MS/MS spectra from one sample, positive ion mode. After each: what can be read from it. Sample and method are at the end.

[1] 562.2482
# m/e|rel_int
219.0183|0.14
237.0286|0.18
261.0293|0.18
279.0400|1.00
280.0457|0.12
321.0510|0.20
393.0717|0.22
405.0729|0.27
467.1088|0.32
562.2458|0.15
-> No annotation. Retention time: 4.9 min.

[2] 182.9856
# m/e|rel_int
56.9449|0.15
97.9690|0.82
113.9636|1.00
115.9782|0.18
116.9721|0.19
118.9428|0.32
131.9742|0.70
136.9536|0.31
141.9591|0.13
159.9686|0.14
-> Likely inorganic or metal-containing ion. Retention time: 13.4 min.

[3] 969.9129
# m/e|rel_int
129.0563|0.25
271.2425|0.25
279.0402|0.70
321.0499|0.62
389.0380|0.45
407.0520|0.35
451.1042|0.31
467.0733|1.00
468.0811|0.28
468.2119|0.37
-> Not annotated. Retention time: 5.5 min.

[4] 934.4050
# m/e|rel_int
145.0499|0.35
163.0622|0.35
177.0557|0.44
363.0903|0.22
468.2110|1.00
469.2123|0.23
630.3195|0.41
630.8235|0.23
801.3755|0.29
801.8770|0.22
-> Unknown. Retention time: 5.2 min.

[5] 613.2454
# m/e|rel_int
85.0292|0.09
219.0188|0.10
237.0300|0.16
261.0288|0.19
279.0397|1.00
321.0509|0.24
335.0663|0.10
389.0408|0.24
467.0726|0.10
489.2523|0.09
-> Small ions: 85.0292 C4H5O2+. Retention time: 4.9 min.

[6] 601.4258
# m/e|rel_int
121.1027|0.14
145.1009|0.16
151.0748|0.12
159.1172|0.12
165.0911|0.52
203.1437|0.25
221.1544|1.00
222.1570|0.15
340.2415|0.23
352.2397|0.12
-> Ion formula probably C40H57O4+. Retention time: 9.1 min.
Peak assignments: 145.1009: C11H13+ | 151.0748: C9H11O2+ | 159.1172: C12H15+ | 165.0911: C10H13O2+ | 203.1437: C14H19O+ | 221.1544: C14H21O2+ | 340.2415: C23H32O2+• | 352.2397: C24H32O2+•

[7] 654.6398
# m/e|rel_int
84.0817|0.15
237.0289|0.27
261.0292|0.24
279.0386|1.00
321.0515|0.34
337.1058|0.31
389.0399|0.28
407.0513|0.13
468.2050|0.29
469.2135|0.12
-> Small ions: 84.0817 C5H10N+. Commonly read as 84.0817 (lysine or pipecolate immonium), though other structures fit. Retention time: 5.5 min.

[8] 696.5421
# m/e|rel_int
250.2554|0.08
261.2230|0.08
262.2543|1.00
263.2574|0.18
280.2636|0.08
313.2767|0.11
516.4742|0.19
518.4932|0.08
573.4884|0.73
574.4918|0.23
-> Ion C40H74NO8+, likely [M+H]+ of C40H73NO8; structure open. This scan alone may not settle the call. Retention time: 10.0 min.
Peak assignments: 261.2230: C18H29O+ | 262.2543: C18H32N+ | 280.2636: C18H34NO+ | 313.2767: C22H35N+• | 518.4932: C34H64NO2+ | 573.4884: C37H65O4+

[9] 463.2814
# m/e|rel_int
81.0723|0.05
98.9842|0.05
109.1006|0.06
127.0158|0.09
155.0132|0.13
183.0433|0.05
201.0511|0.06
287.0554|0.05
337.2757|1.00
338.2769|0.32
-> [M+H]+ of C23H43O7P; a weak lead is CCCCCC=CCC=CCCCCCCCC(=O)OCC(O)COP(=O)(O)OCC or something close to it. Class: Glycerophospholipids. Retention time: 7.5 min.
Peak assignments: 98.9842: H4O4P+ | 109.1006: C8H13+ | 127.0158: C2H8O4P+ | 183.0433: C12H7O2+ | 337.2757: C21H37O3+
Possible structures for C23H43O7P [M+H]+ (probability): CCCCCC=CCC=CCCCCCCCC(=O)OCC(O)COP(=O)(O)OCC (41%) | CCCCCC=CCC=CCCCCCCCC(=O)OC(CO)COP(=O)(O)OCC (in silico) (5%) | other (54%)

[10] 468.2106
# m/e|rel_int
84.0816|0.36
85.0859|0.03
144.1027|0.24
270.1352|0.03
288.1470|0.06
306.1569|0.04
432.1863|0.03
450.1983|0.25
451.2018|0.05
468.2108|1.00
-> Ion formula probably C19H34NO12+. Retention time: 5.3 min.
Peak assignments: 84.0816: C5H10N+ | 144.1027: C7H14NO2+ | 270.1352: C13H20NO5+ | 306.1569: C13H24NO7+ | 432.1863: C19H30NO10+ (2 H2O lost) | 450.1983: C19H32NO11+ (H2O lost) | 468.2108: C19H34NO12+ (precursor)

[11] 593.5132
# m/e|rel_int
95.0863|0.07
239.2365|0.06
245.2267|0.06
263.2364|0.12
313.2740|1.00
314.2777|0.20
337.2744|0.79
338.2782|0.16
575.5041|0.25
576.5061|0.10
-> Ion formula probably C37H69O5+. Retention time: 10.6 min.
Peak assignments: 95.0863: C7H11+ | 239.2365: C16H31O+ | 245.2267: C18H29+ | 263.2364: C18H31O+ | 313.2740: C19H37O3+ | 337.2744: C21H37O3+ | 575.5041: C37H67O4+ (H2O lost)

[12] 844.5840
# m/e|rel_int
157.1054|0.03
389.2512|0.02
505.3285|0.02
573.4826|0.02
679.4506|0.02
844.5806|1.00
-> Ion formula probably C49H83NO8P+. This scan alone may not settle the call. Retention time: 10.6 min.

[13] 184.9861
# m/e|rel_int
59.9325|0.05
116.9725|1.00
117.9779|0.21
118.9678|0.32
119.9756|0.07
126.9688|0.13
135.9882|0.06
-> Likely inorganic or metal-containing ion. Retention time: 12.1 min.

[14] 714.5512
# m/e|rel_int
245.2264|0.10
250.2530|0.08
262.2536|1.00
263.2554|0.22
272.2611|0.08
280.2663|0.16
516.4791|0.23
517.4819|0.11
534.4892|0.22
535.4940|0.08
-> A weak lead: HexCer 34:2;O3, C40H75NO9, [M+H]+. Retention time: 9.9 min.
Peak assignments: 245.2264: C18H29+ | 250.2530: C17H32N+ | 262.2536: C18H32N+ | 516.4791: C34H62NO2+ | 534.4892: C34H64NO3+

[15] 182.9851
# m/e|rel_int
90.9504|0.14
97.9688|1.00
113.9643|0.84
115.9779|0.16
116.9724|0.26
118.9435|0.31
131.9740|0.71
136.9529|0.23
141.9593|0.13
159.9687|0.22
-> Likely inorganic or metal-containing ion. Retention time: 13.6 min.

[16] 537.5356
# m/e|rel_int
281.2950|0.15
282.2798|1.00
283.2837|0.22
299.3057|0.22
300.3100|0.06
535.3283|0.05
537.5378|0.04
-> [M+H]+ of C34H68N2O2; a weak lead is N-[2-(hexadecanoylamino)ethyl]hexadecanamide, CCCCCCCCCCCCCCCC(=O)NCCNC(=O)CCCCCCCCCCCCCCC or something close to it. Class: Fatty Acyls. Retention time: 12.0 min.
Peak assignments: 281.2950: C18H37N2+ | 282.2798: C18H36NO+ | 299.3057: C18H39N2O+ | 537.5378: C34H69N2O2+ (precursor)
Possible structures for C34H68N2O2 [M+H]+ (probability): N-[2-(hexadecanoylamino)ethyl]hexadecanamide, CCCCCCCCCCCCCCCC(=O)NCCNC(=O)CCCCCCCCCCCCCCC (68%) | other (32%)

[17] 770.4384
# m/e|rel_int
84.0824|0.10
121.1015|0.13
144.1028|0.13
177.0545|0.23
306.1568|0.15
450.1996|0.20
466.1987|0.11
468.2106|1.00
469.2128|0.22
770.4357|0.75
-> Small ions: 144.1028 C7H14NO2+, 121.1015 C9H13+. Retention time: 5.3 min.

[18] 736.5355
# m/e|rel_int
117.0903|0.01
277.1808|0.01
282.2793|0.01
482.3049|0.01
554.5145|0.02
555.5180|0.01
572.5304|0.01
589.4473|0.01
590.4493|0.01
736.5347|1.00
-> A weak lead: HexCer 34:2;O3, C40H75NO9, [M+Na]+. This ion alone may not settle the call. Retention time: 10.0 min.
Peak assignments: 117.0903: C6H13O2+ | 277.1808: C17H25O3+ | 282.2793: C18H36NO+ | 554.5145: C34H68NO4+ | 736.5347: C40H75NNaO9+ (precursor)

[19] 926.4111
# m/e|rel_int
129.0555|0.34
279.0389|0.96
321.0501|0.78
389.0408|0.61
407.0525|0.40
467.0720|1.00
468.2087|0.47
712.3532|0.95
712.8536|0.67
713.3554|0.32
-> Small ions: 129.0555 C6H9O3+. Retention time: 5.5 min.

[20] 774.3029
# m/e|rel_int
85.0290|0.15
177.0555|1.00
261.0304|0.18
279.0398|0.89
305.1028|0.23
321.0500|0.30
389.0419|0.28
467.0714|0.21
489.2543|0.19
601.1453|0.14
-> Ion formula probably C38H48NO16+. Retention time: 5.2 min.
Peak assignments: 85.0290: C4H5O2+ | 177.0555: C10H9O3+ | 305.1028: C16H17O6+ | 321.0500: C14H11NO8+• | 389.0419: C10H15NO15+• | 467.0714: C19H17NO13+• | 601.1453: C28H27NO14+•

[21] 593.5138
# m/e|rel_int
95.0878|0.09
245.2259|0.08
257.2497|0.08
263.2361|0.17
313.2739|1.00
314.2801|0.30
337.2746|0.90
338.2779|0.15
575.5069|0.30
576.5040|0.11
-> Ion formula probably C37H69O5+. Retention time: 11.2 min.
Peak assignments: 245.2259: C18H29+ | 263.2361: C18H31O+ | 313.2739: C19H37O3+ | 337.2746: C21H37O3+ | 575.5069: C37H67O4+ (H2O lost)

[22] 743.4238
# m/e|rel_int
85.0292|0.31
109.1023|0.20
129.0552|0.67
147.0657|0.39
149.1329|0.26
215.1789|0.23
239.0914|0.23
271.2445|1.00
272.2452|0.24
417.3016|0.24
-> Ion C38H63O14+, likely [M+H]+ of C38H62O14; structure open. Class: Prenol lipids. Retention time: 5.1 min.
Peak assignments: 85.0292: C4H5O2+ | 109.1023: C8H13+ | 129.0552: C6H9O3+ | 147.0657: C6H11O4+ | 149.1329: C11H17+ | 215.1789: C16H23+ | 239.0914: C12H15O5+ | 417.3016: C26H41O4+

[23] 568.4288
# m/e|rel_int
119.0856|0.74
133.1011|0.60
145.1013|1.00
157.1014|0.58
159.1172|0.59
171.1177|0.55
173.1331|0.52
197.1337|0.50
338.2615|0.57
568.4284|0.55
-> Formula candidates: C36H59NO2P+ (score 0.09, explains 100%). Small ions: 173.1331 C13H17+, 171.1177 C13H15+, 159.1172 C12H15+, 157.1014 C12H13+, 145.1013 C11H13+, 133.1011 C10H13+, 119.0856 C9H11+. Retention time: 9.7 min.

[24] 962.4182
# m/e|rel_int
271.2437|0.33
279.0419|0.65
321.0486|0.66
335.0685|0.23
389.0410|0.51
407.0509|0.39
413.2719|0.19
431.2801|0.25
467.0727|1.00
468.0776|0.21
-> Unassigned. Retention time: 5.8 min.

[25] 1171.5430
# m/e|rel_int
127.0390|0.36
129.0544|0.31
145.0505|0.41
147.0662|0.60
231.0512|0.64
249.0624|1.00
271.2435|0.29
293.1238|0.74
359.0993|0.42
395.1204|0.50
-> Ion formula C53H87O28+; adduct and structure open. Class: Prenol lipids. Retention time: 5.1 min.
Peak assignments: 127.0390: C6H7O3+ | 129.0544: C6H9O3+ | 145.0505: C6H9O4+ | 147.0662: C6H11O4+ | 231.0512: C9H11O7+ | 271.2435: C20H31+ | 293.1238: C12H21O8+ | 359.0993: C15H19O10+ | 395.1204: C15H23O12+

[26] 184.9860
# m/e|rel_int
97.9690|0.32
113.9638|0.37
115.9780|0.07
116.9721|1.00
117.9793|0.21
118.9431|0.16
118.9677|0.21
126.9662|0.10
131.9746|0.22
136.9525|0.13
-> Likely inorganic or metal-containing ion. Retention time: 13.3 min.

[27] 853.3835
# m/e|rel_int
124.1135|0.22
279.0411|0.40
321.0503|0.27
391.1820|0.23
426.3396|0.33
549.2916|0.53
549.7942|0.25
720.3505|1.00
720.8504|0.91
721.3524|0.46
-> No confident match or formula. Retention time: 5.3 min.

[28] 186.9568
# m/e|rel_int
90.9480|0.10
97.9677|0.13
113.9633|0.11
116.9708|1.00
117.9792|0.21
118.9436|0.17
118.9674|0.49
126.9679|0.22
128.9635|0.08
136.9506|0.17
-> Likely inorganic or metal-containing ion. Retention time: 13.3 min.

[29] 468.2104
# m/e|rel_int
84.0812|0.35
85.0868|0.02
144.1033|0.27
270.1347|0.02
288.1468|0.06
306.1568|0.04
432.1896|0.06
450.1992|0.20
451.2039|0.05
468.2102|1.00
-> Ion formula probably C19H34NO12+. Retention time: 5.2 min.
Peak assignments: 84.0812: C5H10N+ | 270.1347: C13H20NO5+ | 306.1568: C13H24NO7+ | 450.1992: C19H32NO11+ (H2O lost) | 468.2102: C19H34NO12+ (precursor)

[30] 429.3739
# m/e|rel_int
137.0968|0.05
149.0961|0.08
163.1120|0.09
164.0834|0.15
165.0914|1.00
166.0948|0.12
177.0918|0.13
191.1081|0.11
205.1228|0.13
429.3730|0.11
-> Ion C29H49O2+, likely [M+H]+ of C29H48O2; structure open. Class: Prenol lipids. Retention time: 11.1 min.
Peak assignments: 137.0968: C9H13O+ | 149.0961: C10H13O+ | 163.1120: C11H15O+ | 164.0834: C10H12O2+• | 165.0914: C10H13O2+ | 177.0918: C11H13O2+ | 205.1228: C13H17O2+ | 429.3730: C29H49O2+ (precursor)
Possible structures for C29H48O2 [M+H]+ (probability): C=C(C)CCCC(C)CCCC(C)CCCC1(C)CCc2c(C)c(O)c(C)c(C)c2O1 (30%) | C=C(C)C(CCC(C)CCCC(C)C)CCC1(C)CCc2c(C)c(O)c(C)c(C)c2O1 (3%) | other (67%)

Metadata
Source given for the study: food metagenome
Acquired on: maXis
Preparation in this study: Global FoodOmics ethanol extraction; C18 reversed-phase UHPLC; Bruker maXis Impact QTOF, positive polarity data-dependent LC-MS/MS.
Extract: ethanol
Method: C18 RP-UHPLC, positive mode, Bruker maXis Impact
Setting: food
Food type: Pepper_sweet_green_raw
Material: mini green bell pepper
Dataset: GFOP - Food subset - Ion Identity Networking
